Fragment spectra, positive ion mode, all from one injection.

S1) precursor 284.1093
61.0400, 27 / 84.0444, 20 (C4H6NO+) / 84.0809, 2 (C5H10N+) / 86.0964, 35 (C5H12N+) / 89.0598, 8 (C4H9O2+) / 114.0664, 8 / 121.0840, 2 / 129.0656, 2 / 132.1018, 34 (C6H14NO2+) / 133.0860, 5 (C6H13O3+)
141.0657, 3 / 145.1015, 2 (C11H13+) / 161.0959, 2 / 191.1067, 2 / 197.1282, 37 / 202.1077, 5 (C9H16NO4+) / 219.0641, 2 / 224.0897, 5 (C9H15NNaO4+) / 225.1229, 2 / 239.1490, 2
243.1337, 20 / 284.1103, 100 (C11H19NNaO6+ (precursor))
Annotation: Ion C11H19NNaO6+, likely [M+Na]+ of C11H19NO6; structure open. This ion alone may not settle the call. (p = 0.72). RT = 2.2 min

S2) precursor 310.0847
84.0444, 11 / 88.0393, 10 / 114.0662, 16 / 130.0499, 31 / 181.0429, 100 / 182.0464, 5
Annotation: Mass differences fit C5H7NO3 to 181.0429. Formula candidates: C13H16N3O4S+ (score 0.53, explains 86%). The first would be C13H15N3O4S as [M+H]+. Under C13H16N3O4S+: fragment formulas: 181.0429 C8H9N2OS+, 130.0499 C5H8NO3+, 114.0662 C4H8N3O+, 88.0393 C3H6NO2+, 84.0444 C4H6NO+. RT = 2.2 min

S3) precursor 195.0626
70.0654, 4 / 89.0597, 5 (C4H9O2+) / 93.0699, 6 (C7H9+) / 95.0490, 5 (C6H7O+) / 105.0334, 5 (C7H5O+) / 121.0283, 100 (C7H5O2+) / 135.0441, 10 (C8H7O2+) / 135.1167, 10 / 138.0658, 5 / 177.0543, 5
195.0629, 4 (C8H12NaO4+ (precursor))
Annotation: Ion C8H12NaO4+, likely [M+Na]+ of C8H12O4; structure open. (p = 0.82). RT = 2.3 min

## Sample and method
Sample origin: Homo sapiens
Mass spectrometer: Q Exactive
Study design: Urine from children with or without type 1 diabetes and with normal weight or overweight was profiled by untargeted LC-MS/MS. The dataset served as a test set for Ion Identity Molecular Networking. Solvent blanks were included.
Sample: method: C18 RP-UHPLC, positive mode, Q Exactive; clinical group: type 1 diabetes, overweight; material: urine
Data set: IIN - Seed Urine Data
